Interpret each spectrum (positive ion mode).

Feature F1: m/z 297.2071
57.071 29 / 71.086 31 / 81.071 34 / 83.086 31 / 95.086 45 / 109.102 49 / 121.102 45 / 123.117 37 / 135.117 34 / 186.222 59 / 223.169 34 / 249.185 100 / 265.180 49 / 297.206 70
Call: Ion formula probably C17H29O4+. (p = 0.86). RT = 620 s.
Assigned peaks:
- 297.206 C17H29O4+ precursor
- 265.180 C16H25O3+
- 249.185 C16H25O2+
- 223.169 C14H23O2+
- 135.117 C10H15+
- 123.117 C9H15+
- 121.102 C9H13+
- 109.102 C8H13+
- 95.086 C7H11+
- 83.086 C6H11+
- 81.071 C6H9+
- 71.086 C5H11+
- 57.071 C4H9+

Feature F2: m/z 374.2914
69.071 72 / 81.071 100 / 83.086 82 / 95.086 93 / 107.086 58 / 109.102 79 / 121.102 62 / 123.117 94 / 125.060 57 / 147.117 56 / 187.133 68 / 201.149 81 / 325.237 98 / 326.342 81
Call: Ion formula probably C20H40NO5+. (p = 0.84). RT = 637 s.
Assigned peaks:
- 325.237 C19H33O4+
- 201.149 C11H21O3+
- 187.133 C10H19O3+
- 147.117 C11H15+
- 125.060 C7H9O2+
- 123.117 C9H15+
- 121.102 C9H13+
- 109.102 C8H13+
- 107.086 C8H11+
- 95.086 C7H11+
- 83.086 C6H11+
- 81.071 C6H9+
- 69.071 C5H9+

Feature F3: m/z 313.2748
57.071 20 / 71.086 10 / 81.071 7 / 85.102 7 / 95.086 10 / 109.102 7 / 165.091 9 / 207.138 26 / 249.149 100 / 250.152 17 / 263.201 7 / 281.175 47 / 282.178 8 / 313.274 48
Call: Ion formula C19H37O3+; adduct and structure open. A better scan would help confirm this. Much of the strong signal is not assigned to this ion. RT = 624 s

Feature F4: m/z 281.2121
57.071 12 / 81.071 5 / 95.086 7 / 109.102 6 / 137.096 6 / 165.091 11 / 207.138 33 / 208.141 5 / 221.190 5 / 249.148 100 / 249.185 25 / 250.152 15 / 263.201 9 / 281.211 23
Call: Ion formula C17H29O3+; adduct and structure open. RT = 624 s

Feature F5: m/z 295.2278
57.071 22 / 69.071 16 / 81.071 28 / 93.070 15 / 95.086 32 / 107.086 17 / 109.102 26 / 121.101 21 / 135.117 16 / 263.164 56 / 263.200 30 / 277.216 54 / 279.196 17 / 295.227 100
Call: Ion formula C18H31O3+; adduct and structure open. (p = 1.00). RT = 640 s.
Assigned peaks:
- 295.227 C18H31O3+ precursor
- 279.196 C17H27O3+
- 277.216 C18H29O2+
- 263.200 C17H27O2+
- 135.117 C10H15+
- 121.101 C9H13+
- 109.102 C8H13+
- 107.086 C8H11+
- 95.086 C7H11+
- 93.070 C7H9+
- 81.071 C6H9+
- 69.071 C5H9+
- 57.071 C4H9+

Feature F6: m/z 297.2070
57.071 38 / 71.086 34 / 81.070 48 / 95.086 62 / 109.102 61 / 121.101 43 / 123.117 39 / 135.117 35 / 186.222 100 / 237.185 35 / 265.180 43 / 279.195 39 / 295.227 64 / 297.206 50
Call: C17H29O4+; most likely C17H28O4 as [M+H]+. No structure assigned. A better scan would help confirm this. (p = 0.79). RT = 626 s.
Assigned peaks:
- 297.206 C17H29O4+ precursor
- 279.195 C17H27O3+
- 265.180 C16H25O3+
- 237.185 C15H25O2+
- 135.117 C10H15+
- 123.117 C9H15+
- 121.101 C9H13+
- 109.102 C8H13+
- 95.086 C7H11+
- 81.070 C6H9+
- 71.086 C5H11+
- 57.071 C4H9+

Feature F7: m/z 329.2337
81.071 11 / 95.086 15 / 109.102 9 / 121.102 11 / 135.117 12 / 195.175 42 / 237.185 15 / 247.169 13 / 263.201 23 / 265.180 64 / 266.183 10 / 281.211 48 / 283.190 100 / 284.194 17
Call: C18H33O5+; most likely C18H32O5 as [M+H]+. No structure assigned. (p = 0.87). RT = 621 s.
Assigned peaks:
- 283.190 C16H27O4+
- 281.211 C17H29O3+
- 265.180 C16H25O3+
- 263.201 C17H27O2+
- 247.169 C16H23O2+
- 237.185 C15H25O2+
- 195.175 C13H23O+
- 135.117 C10H15+
- 121.102 C9H13+
- 109.102 C8H13+
- 95.086 C7H11+
- 81.071 C6H9+

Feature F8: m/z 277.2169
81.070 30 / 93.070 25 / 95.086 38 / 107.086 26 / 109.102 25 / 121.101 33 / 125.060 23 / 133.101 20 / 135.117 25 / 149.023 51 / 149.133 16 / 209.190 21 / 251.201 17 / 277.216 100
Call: Ion formula C18H29O2+; adduct and structure open. (p = 1.00). RT = 640 s.
Assigned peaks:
- 277.216 C18H29O2+ precursor
- 251.201 C16H27O2+
- 209.190 C14H25O+
- 149.133 C11H17+
- 135.117 C10H15+
- 133.101 C10H13+
- 125.060 C7H9O2+
- 121.101 C9H13+
- 109.102 C8H13+
- 107.086 C8H11+
- 95.086 C7H11+
- 93.070 C7H9+
- 81.070 C6H9+

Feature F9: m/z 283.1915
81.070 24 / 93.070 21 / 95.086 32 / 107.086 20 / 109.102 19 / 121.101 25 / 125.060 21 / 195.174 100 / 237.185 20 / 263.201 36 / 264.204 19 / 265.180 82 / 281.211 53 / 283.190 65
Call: C16H27O4+; most likely C16H26O4 as [M+H]+. No structure assigned. (p = 0.86). RT = 621 s.
Assigned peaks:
- 283.190 C16H27O4+ precursor
- 265.180 C16H25O3+
- 237.185 C15H25O2+
- 195.174 C13H23O+
- 125.060 C7H9O2+
- 121.101 C9H13+
- 109.102 C8H13+
- 107.086 C8H11+
- 95.086 C7H11+
- 93.070 C7H9+
- 81.070 C6H9+

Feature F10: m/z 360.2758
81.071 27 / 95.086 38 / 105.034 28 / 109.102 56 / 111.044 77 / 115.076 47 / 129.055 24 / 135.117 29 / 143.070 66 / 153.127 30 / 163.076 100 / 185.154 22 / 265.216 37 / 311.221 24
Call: Ion formula probably C19H38NO5+. (p = 0.87). RT = 623 s.
Assigned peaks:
- 311.221 C18H31O4+
- 265.216 C17H29O2+
- 185.154 C11H21O2+
- 163.076 C10H11O2+
- 153.127 C10H17O+
- 143.070 C7H11O3+
- 135.117 C10H15+
- 129.055 C6H9O3+
- 115.076 C6H11O2+
- 111.044 C6H7O2+
- 109.102 C8H13+
- 105.034 C7H5O+
- 95.086 C7H11+
- 81.071 C6H9+

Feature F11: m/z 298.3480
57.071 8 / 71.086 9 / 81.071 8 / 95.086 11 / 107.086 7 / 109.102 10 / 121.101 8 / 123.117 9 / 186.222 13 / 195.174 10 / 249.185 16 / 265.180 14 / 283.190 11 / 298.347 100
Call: Ion formula probably C20H44N+. RT = 622 s

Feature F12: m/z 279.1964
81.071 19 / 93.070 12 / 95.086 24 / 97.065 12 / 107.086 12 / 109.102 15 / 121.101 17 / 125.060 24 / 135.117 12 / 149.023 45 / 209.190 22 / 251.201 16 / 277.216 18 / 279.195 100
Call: Ion formula C17H27O3+; adduct and structure open. (p = 1.00). RT = 639 s.
Assigned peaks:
- 279.195 C17H27O3+ precursor
- 251.201 C16H27O2+
- 209.190 C14H25O+
- 135.117 C10H15+
- 125.060 C7H9O2+
- 121.101 C9H13+
- 109.102 C8H13+
- 107.086 C8H11+
- 97.065 C6H9O+
- 95.086 C7H11+
- 93.070 C7H9+
- 81.071 C6H9+

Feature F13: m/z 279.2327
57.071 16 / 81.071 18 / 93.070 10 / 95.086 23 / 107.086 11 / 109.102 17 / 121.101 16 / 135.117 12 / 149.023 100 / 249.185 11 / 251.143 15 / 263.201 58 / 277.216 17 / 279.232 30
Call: Ion formula C18H31O2+; adduct and structure open. (p = 1.00). RT = 635 s.
Assigned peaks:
- 279.232 C18H31O2+ precursor
- 263.201 C17H27O2+
- 249.185 C16H25O2+
- 135.117 C10H15+
- 121.101 C9H13+
- 109.102 C8H13+
- 107.086 C8H11+
- 95.086 C7H11+
- 93.070 C7H9+
- 81.071 C6H9+
- 57.071 C4H9+

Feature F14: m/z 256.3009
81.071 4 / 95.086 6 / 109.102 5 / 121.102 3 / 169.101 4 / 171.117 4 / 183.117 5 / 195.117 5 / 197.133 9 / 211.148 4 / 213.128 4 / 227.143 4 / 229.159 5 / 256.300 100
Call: Not annotated. RT = 618 s

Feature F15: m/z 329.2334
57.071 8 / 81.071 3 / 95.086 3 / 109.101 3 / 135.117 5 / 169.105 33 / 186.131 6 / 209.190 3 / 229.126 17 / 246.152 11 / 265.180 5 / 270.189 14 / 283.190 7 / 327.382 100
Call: Ion formula C18H33O5+; adduct and structure open. A better scan would help confirm this. Much of the strong signal is not assigned to this ion. RT = 632 s

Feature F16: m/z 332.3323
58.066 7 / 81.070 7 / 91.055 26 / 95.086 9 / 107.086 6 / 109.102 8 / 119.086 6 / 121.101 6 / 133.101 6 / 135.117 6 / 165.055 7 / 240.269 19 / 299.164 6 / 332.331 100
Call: [M]+ of C23H42N; probably Benzyl-dimethyl-tetradecylammonium, CCCCCCCCCCCCCC[N+](C)(C)Cc1ccccc1 or a near isomer. (p = 0.78). RT = 625 s.
Possible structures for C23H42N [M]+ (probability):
- Benzyl-dimethyl-tetradecylammonium, CCCCCCCCCCCCCC[N+](C)(C)Cc1ccccc1: 0.78
- other: 0.22
Assigned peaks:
- 332.331 C23H42N+ precursor
- 240.269 C16H34N+
- 135.117 C10H15+
- 133.101 C10H13+
- 121.101 C9H13+
- 119.086 C9H11+
- 109.102 C8H13+
- 107.086 C8H11+
- 95.086 C7H11+
- 91.055 C7H7+
- 81.070 C6H9+
- 58.066 C3H8N+

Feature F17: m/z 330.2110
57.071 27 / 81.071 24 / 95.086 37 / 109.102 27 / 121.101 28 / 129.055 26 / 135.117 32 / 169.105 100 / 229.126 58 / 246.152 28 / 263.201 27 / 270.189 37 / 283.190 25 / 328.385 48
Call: Ion formula probably C17H32NO3S+. (p = 0.81). RT = 634 s.
Assigned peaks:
- 270.189 C15H28NOS+
- 263.201 C17H27O2+
- 246.152 C12H24NO2S+
- 229.126 C12H21O2S+
- 169.105 C10H17S+
- 135.117 C10H15+
- 129.055 C6H9O3+
- 121.101 C9H13+
- 109.102 C8H13+
- 95.086 C7H11+
- 81.071 C6H9+
- 57.071 C4H9+

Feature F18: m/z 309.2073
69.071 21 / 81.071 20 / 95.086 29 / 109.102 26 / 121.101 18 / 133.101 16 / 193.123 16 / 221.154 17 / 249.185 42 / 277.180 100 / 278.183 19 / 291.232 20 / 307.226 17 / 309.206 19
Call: C18H29O4+; most likely C18H28O4 as [M+H]+. No structure assigned. (p = 0.85). RT = 620 s.
Assigned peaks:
- 309.206 C18H29O4+ precursor
- 277.180 C17H25O3+
- 249.185 C16H25O2+
- 221.154 C14H21O2+
- 193.123 C12H17O2+
- 133.101 C10H13+
- 121.101 C9H13+
- 109.102 C8H13+
- 95.086 C7H11+
- 81.071 C6H9+
- 69.071 C5H9+

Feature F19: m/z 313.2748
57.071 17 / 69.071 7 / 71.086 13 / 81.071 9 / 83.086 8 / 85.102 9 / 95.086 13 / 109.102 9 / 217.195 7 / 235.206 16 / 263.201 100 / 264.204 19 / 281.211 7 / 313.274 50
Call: Ion formula C19H37O3+; adduct and structure open. A better scan would help confirm this. Much of the strong signal is not assigned to this ion. RT = 636 s

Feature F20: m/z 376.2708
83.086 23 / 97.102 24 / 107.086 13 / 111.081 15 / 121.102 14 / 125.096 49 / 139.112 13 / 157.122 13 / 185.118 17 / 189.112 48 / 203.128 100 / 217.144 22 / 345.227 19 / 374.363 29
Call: C19H38NO6+; most likely C19H34O6 as [M+NH4]+. No structure assigned. (p = 0.86). RT = 634 s.
Assigned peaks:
- 345.227 C18H33O6+
- 217.144 C11H21O4+
- 203.128 C10H19O4+
- 189.112 C9H17O4+
- 185.118 C10H17O3+
- 157.122 C9H17O2+
- 139.112 C9H15O+
- 125.096 C8H13O+
- 121.102 C9H13+
- 111.081 C7H11O+
- 107.086 C8H11+
- 97.102 C7H13+
- 83.086 C6H11+

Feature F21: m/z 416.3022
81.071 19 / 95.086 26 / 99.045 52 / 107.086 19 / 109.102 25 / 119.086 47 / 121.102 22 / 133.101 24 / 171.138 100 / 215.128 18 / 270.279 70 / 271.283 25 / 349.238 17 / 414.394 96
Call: Ion formula probably C22H42NO6+. (p = 0.71). RT = 638 s.
Assigned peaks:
- 349.238 C21H33O4+
- 270.279 C17H36NO+
- 215.128 C11H19O4+
- 171.138 C10H19O2+
- 133.101 C10H13+
- 121.102 C9H13+
- 119.086 C9H11+
- 109.102 C8H13+
- 107.086 C8H11+
- 99.045 C5H7O2+
- 95.086 C7H11+
- 81.071 C6H9+

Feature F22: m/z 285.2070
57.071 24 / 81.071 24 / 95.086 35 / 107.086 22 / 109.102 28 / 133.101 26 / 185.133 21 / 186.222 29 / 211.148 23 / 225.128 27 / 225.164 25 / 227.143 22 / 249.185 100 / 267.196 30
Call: C16H29O4+; most likely C16H28O4 as [M+H]+. No structure assigned. (p = 0.83). RT = 618 s.
Assigned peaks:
- 267.196 C16H27O3+
- 249.185 C16H25O2+
- 185.133 C14H17+
- 133.101 C10H13+
- 109.102 C8H13+
- 107.086 C8H11+
- 95.086 C7H11+
- 81.071 C6H9+
- 57.071 C4H9+

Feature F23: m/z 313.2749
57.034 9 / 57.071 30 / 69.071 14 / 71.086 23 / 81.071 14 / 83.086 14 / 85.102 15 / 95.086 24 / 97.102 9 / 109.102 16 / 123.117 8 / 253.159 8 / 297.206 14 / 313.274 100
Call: Probably MG 16:0, C19H38O4, as [M+H-H2O]+. (p = 0.79). RT = 618 s.
Assigned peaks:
- 313.274 C19H37O3+ precursor
- 123.117 C9H15+
- 109.102 C8H13+
- 97.102 C7H13+
- 95.086 C7H11+
- 85.102 C6H13+
- 83.086 C6H11+
- 81.071 C6H9+
- 71.086 C5H11+
- 69.071 C5H9+
- 57.071 C4H9+
- 57.034 C3H5O+

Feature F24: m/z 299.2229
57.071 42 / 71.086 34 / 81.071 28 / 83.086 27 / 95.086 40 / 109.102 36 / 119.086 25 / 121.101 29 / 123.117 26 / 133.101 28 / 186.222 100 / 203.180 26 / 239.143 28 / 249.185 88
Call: Ion formula probably C17H31O4+. A better scan would help confirm this. (p = 0.86). RT = 623 s.
Assigned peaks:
- 249.185 C16H25O2+
- 203.180 C15H23+
- 133.101 C10H13+
- 123.117 C9H15+
- 121.101 C9H13+
- 119.086 C9H11+
- 109.102 C8H13+
- 95.086 C7H11+
- 83.086 C6H11+
- 81.071 C6H9+
- 71.086 C5H11+
- 57.071 C4H9+

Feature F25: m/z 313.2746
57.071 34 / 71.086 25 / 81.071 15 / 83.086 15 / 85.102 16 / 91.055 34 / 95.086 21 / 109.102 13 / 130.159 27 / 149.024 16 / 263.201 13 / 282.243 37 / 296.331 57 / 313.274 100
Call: Ion formula C19H37O3+; adduct and structure open. (p = 0.98). RT = 630 s.
Assigned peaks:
- 313.274 C19H37O3+ precursor
- 109.102 C8H13+
- 95.086 C7H11+
- 91.055 C7H7+
- 85.102 C6H13+
- 83.086 C6H11+
- 81.071 C6H9+
- 71.086 C5H11+
- 57.071 C4H9+

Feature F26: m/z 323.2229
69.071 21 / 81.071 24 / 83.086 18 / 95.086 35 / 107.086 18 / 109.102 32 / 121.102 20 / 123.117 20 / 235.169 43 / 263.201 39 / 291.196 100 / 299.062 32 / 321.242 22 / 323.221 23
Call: Mass differences fit CH4O to 291.196, C2H4O2 to 263.201. Small ions: 123.117 C9H15+, 121.102 C9H13+, 109.102 C8H13+, 107.086 C8H11+, 95.086 C7H11+, 83.086 C6H11+, 81.071 C6H9+, 69.071 C5H9+. RT = 640 s

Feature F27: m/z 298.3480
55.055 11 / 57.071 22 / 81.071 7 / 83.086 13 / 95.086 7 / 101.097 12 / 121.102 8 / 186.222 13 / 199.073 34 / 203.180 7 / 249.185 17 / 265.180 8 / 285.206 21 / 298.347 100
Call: Ion formula probably C20H44N+. RT = 629 s

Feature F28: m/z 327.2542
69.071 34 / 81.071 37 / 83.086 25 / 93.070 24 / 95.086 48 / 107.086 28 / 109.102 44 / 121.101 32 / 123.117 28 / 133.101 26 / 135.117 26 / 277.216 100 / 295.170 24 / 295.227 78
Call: C19H35O4+; most likely C19H34O4 as [M+H]+. No structure assigned. (p = 0.71). RT = 638 s.
Assigned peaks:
- 295.227 C18H31O3+
- 277.216 C18H29O2+
- 135.117 C10H15+
- 133.101 C10H13+
- 123.117 C9H15+
- 121.101 C9H13+
- 109.102 C8H13+
- 107.086 C8H11+
- 95.086 C7H11+
- 93.070 C7H9+
- 83.086 C6H11+
- 81.071 C6H9+
- 69.071 C5H9+

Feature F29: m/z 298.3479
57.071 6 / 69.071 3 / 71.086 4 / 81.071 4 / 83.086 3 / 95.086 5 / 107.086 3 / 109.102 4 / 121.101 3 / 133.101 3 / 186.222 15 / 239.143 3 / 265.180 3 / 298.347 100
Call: Ion formula probably C20H44N+. RT = 635 s

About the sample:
Listed for the study as a whole: Synechococcus, environmental samples
Instrument: Q Exactive HF-X
Preparation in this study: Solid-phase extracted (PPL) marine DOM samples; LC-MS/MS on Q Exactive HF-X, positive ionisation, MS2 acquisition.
Method: positive mode, MS2, Q Exactive HF-X
Study: DOM Interlab-LCMS 2021 - lab 18
Tags: DOM, Interlab LCMS
Accession: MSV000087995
